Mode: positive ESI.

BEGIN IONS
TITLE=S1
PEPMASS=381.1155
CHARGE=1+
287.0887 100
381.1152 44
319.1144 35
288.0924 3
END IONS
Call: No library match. No confident formula. Retention 91 s.

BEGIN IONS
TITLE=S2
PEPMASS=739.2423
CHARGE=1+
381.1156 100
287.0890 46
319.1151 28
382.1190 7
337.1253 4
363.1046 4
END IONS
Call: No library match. No confident formula. Retention 90 s.

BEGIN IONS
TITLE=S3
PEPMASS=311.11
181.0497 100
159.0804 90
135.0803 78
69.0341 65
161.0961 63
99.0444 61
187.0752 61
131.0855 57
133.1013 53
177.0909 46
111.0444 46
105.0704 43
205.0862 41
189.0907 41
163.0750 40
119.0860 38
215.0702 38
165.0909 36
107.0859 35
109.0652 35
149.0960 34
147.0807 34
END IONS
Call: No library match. No confident formula. By mass alone: 149.0960 C10H13O+, 135.0803 C9H11O+, 131.0855 C10H11+, 119.0860 C9H11+, 111.0444 C6H7O2+, 109.0652 C7H9O+, 107.0859 C8H11+, 105.0704 C8H9+, 99.0444 C5H7O2+, 69.0341 C4H5O+. Retention 91 s.

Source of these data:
Organism: Euphorbiaceae
MS platform: Q-Exactive Plus
Preparation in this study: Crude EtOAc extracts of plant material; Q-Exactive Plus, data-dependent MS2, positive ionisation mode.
Method: Q-Exactive Plus, ddMS2, positive mode
Setting: New Caledonia
Extract: ethyl acetate
Material: plant crude extract
Project: New Caledonian Euphorbiaceae part1
